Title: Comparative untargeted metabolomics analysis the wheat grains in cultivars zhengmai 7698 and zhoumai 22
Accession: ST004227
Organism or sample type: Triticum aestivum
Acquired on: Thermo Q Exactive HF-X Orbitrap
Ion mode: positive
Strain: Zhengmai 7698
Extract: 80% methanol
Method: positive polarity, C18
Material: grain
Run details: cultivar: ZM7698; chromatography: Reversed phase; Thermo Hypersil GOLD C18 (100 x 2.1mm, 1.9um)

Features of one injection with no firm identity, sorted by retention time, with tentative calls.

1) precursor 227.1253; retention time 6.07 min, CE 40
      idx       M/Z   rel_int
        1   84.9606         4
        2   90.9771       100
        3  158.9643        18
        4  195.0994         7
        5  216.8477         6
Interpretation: Best ion formula, uncertain: C10H20NaO4+. A better scan would help confirm this. Much of the strong signal is not assigned to this ion. The spectrum may be mixed.

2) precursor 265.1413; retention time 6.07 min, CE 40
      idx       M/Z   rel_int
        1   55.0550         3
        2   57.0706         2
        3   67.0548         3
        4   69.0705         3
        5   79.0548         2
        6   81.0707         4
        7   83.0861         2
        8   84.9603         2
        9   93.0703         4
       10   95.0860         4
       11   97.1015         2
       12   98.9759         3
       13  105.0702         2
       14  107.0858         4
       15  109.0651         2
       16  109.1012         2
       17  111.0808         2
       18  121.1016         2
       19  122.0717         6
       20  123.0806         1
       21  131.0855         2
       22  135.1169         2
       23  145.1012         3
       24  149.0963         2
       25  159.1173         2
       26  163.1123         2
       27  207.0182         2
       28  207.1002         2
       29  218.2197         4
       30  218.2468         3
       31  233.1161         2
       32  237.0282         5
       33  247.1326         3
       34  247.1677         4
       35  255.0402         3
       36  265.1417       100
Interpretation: C13H22NaO4+; most likely C13H22O4 as [M+Na]+. No structure assigned. A better scan would help confirm this. Confidence 0.77. The spectrum may be mixed.
Peak formulas, by exact mass: 265.1417 C13H22NaO4+ (precursor); 233.1161 C12H18NaO3+ loss of CH4O; 207.1002 C10H16NaO3+ loss of C3H6O; 163.1123 C11H15O+; 159.1173 C12H15+; 149.0963 C10H13O+; 145.1012 C11H13+; 135.1169 C10H15+; 131.0855 C10H11+; 123.0806 C8H11O+; 121.1016 C9H13+; 111.0808 C7H11O+; 109.1012 C8H13+; 109.0651 C7H9O+; 107.0858 C8H11+; 105.0702 C8H9+; 97.1015 C7H13+; 95.0860 C7H11+; 93.0703 C7H9+; 83.0861 C6H11+; 81.0707 C6H9+; 79.0548 C6H7+; 69.0705 C5H9+; 67.0548 C5H7+; 57.0706 C4H9+; 55.0550 C4H7+

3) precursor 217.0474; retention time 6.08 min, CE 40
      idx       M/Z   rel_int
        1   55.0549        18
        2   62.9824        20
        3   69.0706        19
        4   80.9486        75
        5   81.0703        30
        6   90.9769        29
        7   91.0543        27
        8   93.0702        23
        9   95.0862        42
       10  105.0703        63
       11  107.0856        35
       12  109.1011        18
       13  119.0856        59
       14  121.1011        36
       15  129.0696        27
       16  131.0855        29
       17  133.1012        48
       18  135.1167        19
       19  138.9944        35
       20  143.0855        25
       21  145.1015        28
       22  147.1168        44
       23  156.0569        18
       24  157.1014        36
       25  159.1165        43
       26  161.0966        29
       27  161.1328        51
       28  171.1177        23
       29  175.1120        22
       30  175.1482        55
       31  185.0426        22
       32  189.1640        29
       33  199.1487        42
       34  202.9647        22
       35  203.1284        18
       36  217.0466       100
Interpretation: Best ion formula, uncertain: C10H10NaO4+. A better scan would help confirm this. The spectrum may be mixed.
